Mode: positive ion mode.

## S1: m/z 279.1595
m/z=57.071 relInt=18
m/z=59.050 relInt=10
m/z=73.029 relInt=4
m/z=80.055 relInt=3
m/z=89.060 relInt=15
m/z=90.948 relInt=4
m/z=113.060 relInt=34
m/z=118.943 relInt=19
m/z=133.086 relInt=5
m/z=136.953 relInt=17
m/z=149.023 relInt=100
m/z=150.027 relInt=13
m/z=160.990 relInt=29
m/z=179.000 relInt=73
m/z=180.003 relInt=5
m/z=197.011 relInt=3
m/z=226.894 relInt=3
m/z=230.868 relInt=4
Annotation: Small ions: 113.060 C6H9O2+, 89.060 C4H9O2+, 59.050 C3H7O+. No confident formula. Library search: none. Retention time: 307 s.

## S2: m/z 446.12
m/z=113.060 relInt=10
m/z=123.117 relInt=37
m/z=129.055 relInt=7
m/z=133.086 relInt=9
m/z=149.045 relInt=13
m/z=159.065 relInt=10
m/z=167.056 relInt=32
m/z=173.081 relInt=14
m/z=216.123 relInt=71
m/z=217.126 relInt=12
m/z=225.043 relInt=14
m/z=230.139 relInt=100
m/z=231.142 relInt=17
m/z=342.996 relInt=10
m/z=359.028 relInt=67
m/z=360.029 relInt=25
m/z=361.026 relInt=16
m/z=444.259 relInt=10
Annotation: Small ions: 123.117 C9H15+, 113.060 C6H9O2+. No confident formula. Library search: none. Retention time: 312 s.

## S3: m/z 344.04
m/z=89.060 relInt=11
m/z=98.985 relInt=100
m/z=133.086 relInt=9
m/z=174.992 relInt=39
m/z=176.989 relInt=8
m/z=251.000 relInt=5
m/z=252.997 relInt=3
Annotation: Small ions: 89.060 C4H9O2+. No confident formula. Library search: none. Retention time: 312 s.

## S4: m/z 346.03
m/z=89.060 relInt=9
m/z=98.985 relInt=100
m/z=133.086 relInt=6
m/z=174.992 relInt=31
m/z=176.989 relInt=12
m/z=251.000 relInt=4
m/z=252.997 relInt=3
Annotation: Small ions: 89.060 C4H9O2+. No confident formula. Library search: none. Retention time: 307 s.

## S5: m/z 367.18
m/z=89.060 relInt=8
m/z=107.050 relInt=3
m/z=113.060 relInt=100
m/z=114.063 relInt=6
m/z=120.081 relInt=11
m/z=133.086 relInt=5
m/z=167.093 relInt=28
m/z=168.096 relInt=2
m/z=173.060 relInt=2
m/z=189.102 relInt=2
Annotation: Small ions: 120.081 C8H10N+, 113.060 C6H9O2+, 89.060 C4H9O2+. No confident formula. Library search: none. Retention time: 305 s.

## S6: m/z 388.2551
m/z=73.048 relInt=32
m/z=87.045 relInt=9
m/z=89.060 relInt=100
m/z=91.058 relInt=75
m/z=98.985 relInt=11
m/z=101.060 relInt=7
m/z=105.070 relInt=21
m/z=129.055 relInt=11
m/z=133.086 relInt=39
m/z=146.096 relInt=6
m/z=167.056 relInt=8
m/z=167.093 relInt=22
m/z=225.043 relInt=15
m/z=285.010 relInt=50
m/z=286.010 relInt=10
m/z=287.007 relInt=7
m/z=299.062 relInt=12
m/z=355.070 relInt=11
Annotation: Small ions: 146.096 C10H12N+, 129.055 C6H9O3+, 105.070 C8H9+, 101.060 C5H9O2+, 89.060 C4H9O2+, 87.045 C4H7O2+. No confident formula. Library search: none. Retention time: 309 s.

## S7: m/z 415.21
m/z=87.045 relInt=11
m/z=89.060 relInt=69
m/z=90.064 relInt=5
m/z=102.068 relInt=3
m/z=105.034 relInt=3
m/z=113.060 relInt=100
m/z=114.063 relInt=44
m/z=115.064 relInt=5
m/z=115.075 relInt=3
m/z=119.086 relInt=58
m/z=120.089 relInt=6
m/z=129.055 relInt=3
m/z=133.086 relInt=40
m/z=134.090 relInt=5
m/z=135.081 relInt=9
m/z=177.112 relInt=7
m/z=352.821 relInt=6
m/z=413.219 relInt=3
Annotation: Small ions: 119.086 C9H11+, 113.060 C6H9O2+, 89.060 C4H9O2+, 87.045 C4H7O2+. No confident formula. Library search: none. Retention time: 316 s.

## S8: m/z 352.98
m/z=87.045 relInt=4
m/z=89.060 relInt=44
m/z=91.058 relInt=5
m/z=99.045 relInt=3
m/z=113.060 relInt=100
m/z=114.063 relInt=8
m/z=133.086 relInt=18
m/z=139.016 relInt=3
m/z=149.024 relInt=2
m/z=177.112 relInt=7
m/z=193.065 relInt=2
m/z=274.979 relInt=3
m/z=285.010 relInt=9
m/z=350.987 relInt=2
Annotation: Small ions: 113.060 C6H9O2+, 89.060 C4H9O2+. No confident formula. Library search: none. Retention time: 305 s.

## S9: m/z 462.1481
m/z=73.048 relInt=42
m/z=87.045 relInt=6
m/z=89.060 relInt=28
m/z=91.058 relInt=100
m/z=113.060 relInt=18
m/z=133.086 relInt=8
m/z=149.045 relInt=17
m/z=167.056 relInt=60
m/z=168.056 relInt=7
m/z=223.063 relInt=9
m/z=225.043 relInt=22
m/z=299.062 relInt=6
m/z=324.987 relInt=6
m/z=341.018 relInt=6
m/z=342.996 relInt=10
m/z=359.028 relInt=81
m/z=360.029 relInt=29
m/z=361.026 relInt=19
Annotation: Reads as siloxane background ion. Estimated probability 0.95. Retention time: 313 s.

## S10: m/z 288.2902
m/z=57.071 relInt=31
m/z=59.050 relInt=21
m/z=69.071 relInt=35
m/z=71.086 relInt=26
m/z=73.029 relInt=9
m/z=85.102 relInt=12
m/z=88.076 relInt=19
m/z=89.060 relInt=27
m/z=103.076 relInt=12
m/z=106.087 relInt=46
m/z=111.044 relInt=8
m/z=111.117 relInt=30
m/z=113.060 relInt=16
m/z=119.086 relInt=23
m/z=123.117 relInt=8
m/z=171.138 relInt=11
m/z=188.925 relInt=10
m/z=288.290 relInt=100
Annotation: Small ions: 106.087 C4H12NO2+, 103.076 C5H11O2+, 89.060 C4H9O2+, 88.076 C4H10NO+, 85.102 C6H13+, 73.029 C3H5O2+, 71.086 C5H11+, 69.071 C5H9+, 59.050 C3H7O+. No confident formula. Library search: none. Retention time: 306 s.

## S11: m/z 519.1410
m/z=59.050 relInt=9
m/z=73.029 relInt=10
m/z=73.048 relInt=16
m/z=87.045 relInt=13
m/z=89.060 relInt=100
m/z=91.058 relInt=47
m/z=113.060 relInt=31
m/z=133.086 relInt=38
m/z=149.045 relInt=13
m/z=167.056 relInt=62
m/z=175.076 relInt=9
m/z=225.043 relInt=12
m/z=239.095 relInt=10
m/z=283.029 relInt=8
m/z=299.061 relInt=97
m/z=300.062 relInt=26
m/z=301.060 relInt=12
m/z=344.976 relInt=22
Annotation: Reads as metal adduct ion. Estimated probability 0.79. Retention time: 310 s.

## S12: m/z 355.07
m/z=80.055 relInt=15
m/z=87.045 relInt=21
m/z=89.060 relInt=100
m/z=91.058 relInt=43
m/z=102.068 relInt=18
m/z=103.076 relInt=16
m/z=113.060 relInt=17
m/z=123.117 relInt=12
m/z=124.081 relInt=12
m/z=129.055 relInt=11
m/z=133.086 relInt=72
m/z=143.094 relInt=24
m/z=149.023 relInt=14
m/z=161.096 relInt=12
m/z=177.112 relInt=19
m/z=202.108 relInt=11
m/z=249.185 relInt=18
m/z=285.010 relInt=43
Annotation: Small ions: 123.117 C9H15+, 113.060 C6H9O2+, 103.076 C5H11O2+, 89.060 C4H9O2+, 87.045 C4H7O2+. No confident formula. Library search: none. Retention time: 311 s.

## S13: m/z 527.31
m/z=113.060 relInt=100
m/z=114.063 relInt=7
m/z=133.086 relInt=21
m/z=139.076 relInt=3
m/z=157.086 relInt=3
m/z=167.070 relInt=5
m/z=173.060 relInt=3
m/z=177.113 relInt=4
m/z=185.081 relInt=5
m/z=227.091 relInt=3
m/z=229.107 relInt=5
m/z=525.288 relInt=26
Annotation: Small ions: 113.060 C6H9O2+. No confident formula. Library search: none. Retention time: 312 s.

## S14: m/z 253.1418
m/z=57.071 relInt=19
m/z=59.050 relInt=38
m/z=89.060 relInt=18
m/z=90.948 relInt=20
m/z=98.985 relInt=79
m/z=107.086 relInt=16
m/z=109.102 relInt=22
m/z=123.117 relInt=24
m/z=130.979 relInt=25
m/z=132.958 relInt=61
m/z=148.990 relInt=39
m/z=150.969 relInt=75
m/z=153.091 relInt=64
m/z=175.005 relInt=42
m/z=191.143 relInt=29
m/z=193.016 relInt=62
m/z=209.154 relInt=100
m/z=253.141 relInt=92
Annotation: Small ions: 123.117 C9H15+, 109.102 C8H13+, 89.060 C4H9O2+, 59.050 C3H7O+, 57.071 C4H9+. No confident formula. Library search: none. Retention time: 310 s.

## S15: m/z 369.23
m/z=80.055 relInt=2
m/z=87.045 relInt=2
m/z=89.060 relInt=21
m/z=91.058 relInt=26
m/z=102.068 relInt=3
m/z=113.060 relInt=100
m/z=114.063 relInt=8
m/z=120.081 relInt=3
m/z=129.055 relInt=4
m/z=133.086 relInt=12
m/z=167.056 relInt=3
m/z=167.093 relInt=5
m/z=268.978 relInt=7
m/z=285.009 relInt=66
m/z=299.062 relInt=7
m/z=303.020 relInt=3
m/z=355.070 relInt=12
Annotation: Reads as metal adduct ion. Estimated probability 0.90. Retention time: 316 s.

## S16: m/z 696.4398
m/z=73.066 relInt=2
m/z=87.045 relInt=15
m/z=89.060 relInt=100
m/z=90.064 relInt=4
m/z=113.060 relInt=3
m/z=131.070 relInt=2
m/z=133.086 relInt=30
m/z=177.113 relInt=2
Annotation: Small ions: 89.060 C4H9O2+, 87.045 C4H7O2+. No confident formula. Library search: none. Retention time: 305 s.

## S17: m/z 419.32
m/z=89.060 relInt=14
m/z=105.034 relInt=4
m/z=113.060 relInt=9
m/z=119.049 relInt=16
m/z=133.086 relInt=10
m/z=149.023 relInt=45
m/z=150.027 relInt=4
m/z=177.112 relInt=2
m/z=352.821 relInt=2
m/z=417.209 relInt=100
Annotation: Small ions: 113.060 C6H9O2+, 89.060 C4H9O2+. No confident formula. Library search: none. Retention time: 304 s.

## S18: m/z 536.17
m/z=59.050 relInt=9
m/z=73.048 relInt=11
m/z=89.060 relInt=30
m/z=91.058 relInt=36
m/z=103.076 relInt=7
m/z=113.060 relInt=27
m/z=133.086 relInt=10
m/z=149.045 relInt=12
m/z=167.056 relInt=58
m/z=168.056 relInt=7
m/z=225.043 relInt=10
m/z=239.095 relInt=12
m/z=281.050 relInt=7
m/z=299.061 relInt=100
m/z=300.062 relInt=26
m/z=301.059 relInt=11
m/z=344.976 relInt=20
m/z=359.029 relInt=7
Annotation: Reads as siloxane background ion. Estimated probability 0.95. Retention time: 312 s.

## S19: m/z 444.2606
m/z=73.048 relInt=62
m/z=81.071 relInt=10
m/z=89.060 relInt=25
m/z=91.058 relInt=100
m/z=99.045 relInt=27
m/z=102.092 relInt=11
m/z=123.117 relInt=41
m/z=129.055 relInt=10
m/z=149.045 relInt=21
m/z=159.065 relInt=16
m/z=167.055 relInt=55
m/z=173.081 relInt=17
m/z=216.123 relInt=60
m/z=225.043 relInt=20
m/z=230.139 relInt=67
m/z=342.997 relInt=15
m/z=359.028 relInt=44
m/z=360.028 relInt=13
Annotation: Small ions: 129.055 C6H9O3+, 123.117 C9H15+, 102.092 C5H12NO+, 99.045 C5H7O2+, 89.060 C4H9O2+, 81.071 C6H9+. No confident formula. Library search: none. Retention time: 308 s.

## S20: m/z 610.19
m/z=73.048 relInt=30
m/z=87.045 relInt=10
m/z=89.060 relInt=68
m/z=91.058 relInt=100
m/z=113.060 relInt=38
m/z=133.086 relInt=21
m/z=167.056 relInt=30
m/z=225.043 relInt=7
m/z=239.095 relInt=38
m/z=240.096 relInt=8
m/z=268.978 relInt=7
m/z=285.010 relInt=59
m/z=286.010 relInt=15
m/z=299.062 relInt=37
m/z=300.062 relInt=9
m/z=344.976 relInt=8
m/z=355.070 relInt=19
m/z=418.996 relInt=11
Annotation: Small ions: 113.060 C6H9O2+, 89.060 C4H9O2+, 87.045 C4H7O2+. No confident formula. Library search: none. Retention time: 309 s.

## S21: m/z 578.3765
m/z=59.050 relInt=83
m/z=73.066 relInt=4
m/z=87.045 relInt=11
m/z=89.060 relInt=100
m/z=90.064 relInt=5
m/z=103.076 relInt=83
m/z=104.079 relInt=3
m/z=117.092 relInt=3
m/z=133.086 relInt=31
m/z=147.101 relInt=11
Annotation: Small ions: 103.076 C5H11O2+, 89.060 C4H9O2+, 87.045 C4H7O2+, 59.050 C3H7O+. No confident formula. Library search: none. Retention time: 308 s.

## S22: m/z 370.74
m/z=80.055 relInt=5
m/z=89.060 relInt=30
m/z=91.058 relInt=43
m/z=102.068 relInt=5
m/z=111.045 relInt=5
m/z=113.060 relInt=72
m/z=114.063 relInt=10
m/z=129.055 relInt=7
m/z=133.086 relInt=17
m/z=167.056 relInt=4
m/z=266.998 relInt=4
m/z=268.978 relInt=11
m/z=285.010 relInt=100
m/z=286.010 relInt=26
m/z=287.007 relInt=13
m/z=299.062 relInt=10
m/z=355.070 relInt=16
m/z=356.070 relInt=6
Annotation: Small ions: 129.055 C6H9O3+, 113.060 C6H9O2+, 89.060 C4H9O2+. No confident formula. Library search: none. Retention time: 316 s.

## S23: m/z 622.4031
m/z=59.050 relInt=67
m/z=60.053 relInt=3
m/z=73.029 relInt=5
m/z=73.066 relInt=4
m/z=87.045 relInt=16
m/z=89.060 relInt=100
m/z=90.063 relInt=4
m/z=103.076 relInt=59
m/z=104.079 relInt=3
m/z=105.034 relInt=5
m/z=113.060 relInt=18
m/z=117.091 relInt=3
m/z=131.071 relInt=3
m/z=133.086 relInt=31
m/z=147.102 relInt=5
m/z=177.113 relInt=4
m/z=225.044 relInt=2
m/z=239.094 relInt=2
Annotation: Small ions: 113.060 C6H9O2+, 103.076 C5H11O2+, 89.060 C4H9O2+, 87.045 C4H7O2+, 73.029 C3H5O2+. No confident formula. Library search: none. Retention time: 309 s.

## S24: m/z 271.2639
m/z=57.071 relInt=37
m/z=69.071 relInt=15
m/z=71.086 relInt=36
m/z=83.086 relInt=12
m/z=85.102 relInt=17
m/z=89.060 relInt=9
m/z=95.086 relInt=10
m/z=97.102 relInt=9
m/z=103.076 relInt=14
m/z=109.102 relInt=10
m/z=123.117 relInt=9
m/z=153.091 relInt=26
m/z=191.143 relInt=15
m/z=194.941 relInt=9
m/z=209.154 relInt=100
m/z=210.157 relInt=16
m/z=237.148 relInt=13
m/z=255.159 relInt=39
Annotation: Small ions: 103.076 C5H11O2+, 97.102 C7H13+, 89.060 C4H9O2+, 85.102 C6H13+, 83.086 C6H11+, 71.086 C5H11+, 69.071 C5H9+. No confident formula. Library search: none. Retention time: 309 s.

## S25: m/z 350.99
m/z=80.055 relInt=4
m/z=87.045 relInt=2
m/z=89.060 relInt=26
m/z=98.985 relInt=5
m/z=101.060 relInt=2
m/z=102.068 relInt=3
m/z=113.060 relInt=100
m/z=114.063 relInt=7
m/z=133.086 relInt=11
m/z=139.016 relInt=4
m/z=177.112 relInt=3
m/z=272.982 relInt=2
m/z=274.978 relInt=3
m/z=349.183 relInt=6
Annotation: Small ions: 113.060 C6H9O2+, 89.060 C4H9O2+. No confident formula. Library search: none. Retention time: 308 s.

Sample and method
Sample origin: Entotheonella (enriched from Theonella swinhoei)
Instrument: Q Exactive
Study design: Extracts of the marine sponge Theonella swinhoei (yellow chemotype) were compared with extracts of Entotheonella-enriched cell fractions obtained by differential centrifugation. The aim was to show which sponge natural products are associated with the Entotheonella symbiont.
Preparation in this study: Whole sponge extracts and extracts of Entotheonella-enriched cell fractions from differential centrifugation; UPLC-MS/MS or nanoLC-MS/MS on a Q Exactive.
Title: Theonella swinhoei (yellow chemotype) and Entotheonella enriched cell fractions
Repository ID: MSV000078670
